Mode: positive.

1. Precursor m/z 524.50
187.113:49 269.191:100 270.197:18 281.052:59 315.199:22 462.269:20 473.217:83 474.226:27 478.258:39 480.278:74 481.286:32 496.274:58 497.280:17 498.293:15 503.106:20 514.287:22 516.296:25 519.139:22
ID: Reads as siloxane background ion. A better scan would help confirm this. RT = 10.6 min

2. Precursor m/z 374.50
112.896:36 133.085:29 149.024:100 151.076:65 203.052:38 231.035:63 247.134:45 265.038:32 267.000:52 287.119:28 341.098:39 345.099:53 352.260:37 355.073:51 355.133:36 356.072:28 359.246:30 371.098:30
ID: Reads as siloxane background ion. A better scan would help confirm this. RT = 10.6 min

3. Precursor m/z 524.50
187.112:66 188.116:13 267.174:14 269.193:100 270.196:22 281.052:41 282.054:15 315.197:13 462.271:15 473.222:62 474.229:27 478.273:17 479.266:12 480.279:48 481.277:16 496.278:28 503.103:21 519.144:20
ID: Reads as siloxane background ion. A better scan would help confirm this. RT = 10.6 min

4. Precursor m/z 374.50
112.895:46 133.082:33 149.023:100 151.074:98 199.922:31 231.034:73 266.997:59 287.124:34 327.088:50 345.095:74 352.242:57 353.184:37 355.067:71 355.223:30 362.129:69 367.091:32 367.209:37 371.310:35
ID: Reads as siloxane background ion. A better scan would help confirm this. RT = 10.6 min

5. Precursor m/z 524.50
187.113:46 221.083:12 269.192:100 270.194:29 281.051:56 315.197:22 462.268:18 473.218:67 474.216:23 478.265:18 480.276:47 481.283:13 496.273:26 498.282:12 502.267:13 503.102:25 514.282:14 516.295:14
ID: Reads as siloxane background ion. A better scan would help confirm this. RT = 10.6 min

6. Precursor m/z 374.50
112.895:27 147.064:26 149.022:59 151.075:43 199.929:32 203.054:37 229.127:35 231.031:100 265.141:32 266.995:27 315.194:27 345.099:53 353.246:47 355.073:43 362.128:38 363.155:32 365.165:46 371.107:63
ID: Reads as siloxane background ion. A better scan would help confirm this. RT = 10.6 min

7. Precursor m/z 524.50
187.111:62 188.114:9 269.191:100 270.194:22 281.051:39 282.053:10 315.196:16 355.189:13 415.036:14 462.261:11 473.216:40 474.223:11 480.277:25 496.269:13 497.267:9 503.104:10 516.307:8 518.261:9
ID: Reads as siloxane background ion. A better scan would help confirm this. RT = 10.6 min

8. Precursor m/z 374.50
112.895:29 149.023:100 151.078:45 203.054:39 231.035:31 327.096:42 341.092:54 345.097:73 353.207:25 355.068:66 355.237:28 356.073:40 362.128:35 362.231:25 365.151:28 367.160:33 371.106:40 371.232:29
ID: Reads as siloxane background ion. A better scan would help confirm this. RT = 10.6 min

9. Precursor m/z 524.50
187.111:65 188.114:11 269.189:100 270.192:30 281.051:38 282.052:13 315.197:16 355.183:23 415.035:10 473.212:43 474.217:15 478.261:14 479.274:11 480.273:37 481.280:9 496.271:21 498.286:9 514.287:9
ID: Reads as siloxane background ion. A better scan would help confirm this. RT = 10.6 min

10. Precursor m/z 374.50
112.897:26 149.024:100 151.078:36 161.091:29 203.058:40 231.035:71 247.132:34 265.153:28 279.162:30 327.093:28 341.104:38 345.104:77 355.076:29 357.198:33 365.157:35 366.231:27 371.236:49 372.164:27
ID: Reads as siloxane background ion. A better scan would help confirm this. RT = 10.6 min

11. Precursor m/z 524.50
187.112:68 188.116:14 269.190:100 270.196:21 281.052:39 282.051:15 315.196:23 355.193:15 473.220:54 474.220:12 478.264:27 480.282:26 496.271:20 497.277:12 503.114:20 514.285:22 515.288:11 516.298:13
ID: Reads as siloxane background ion. A better scan would help confirm this. RT = 10.6 min

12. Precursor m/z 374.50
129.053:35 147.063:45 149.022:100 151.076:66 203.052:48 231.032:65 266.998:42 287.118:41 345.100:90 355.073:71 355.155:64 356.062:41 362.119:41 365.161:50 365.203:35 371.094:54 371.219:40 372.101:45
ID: Reads as siloxane background ion. A better scan would help confirm this. RT = 10.6 min

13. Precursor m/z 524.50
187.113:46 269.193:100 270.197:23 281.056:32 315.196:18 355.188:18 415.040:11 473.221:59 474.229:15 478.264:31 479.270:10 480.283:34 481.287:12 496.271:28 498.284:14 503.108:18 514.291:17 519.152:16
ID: Reads as siloxane background ion. A better scan would help confirm this. RT = 10.6 min

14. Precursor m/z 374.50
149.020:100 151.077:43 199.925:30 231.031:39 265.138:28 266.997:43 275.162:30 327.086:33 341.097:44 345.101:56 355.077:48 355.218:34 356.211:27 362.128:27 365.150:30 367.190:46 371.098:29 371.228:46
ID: Reads as siloxane background ion. A better scan would help confirm this. RT = 10.6 min

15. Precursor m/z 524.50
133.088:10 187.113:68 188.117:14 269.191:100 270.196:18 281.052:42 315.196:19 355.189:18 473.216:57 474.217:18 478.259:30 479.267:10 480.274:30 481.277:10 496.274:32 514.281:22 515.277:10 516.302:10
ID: Reads as siloxane background ion. A better scan would help confirm this. RT = 10.6 min

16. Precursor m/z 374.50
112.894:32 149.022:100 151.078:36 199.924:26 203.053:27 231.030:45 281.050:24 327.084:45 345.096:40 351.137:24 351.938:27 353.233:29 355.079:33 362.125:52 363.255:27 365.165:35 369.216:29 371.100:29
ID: Reads as siloxane background ion. A better scan would help confirm this. RT = 10.6 min

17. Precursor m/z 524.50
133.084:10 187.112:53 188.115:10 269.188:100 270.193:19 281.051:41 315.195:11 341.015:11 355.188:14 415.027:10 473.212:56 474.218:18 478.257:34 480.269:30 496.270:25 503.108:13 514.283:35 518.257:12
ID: Reads as siloxane background ion. A better scan would help confirm this. RT = 10.6 min

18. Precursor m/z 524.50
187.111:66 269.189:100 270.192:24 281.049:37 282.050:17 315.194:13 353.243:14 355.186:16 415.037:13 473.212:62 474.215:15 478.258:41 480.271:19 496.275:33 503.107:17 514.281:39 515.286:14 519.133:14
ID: Reads as siloxane background ion. A better scan would help confirm this. RT = 10.7 min

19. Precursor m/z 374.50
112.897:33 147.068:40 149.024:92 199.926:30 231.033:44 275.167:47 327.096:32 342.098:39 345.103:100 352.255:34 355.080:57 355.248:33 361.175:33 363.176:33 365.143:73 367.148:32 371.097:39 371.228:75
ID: Reads as siloxane background ion. A better scan would help confirm this. RT = 10.7 min

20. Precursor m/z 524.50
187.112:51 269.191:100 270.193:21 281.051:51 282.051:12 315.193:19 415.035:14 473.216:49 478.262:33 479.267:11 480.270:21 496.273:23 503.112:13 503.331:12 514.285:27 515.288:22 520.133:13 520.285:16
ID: Reads as siloxane background ion. A better scan would help confirm this. RT = 10.7 min

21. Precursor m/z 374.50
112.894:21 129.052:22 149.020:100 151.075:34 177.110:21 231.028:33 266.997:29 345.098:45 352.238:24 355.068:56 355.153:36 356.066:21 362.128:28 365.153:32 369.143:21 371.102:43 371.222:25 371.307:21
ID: Reads as siloxane background ion. A better scan would help confirm this. RT = 10.7 min

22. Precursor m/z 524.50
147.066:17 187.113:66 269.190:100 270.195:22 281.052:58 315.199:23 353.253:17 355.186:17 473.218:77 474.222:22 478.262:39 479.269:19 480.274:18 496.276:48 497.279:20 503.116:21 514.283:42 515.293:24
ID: Reads as siloxane background ion. A better scan would help confirm this. RT = 10.7 min

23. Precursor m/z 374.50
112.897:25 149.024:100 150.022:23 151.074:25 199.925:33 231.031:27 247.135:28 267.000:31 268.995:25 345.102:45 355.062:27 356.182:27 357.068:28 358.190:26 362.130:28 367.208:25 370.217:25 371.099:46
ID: Reads as siloxane background ion. A better scan would help confirm this. RT = 10.7 min

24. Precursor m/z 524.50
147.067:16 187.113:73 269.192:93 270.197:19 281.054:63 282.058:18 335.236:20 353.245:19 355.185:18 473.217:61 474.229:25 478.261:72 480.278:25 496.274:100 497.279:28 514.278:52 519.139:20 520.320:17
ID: Reads as siloxane background ion. A better scan would help confirm this. RT = 10.7 min

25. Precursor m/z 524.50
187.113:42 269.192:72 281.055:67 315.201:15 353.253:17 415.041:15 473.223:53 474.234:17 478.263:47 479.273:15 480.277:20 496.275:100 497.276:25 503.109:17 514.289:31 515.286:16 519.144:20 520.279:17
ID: Reads as siloxane background ion. A better scan would help confirm this. RT = 10.7 min

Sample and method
Source: Homo sapiens
Acquired on: TripleTOF 5600+
Method: SWATH positive mode
Clinical group: NASH without carcinoma
Material: serum
Title: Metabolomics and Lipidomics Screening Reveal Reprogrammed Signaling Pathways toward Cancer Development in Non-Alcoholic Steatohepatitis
Tags: NASH, HCC, Cancer, Metabolomics
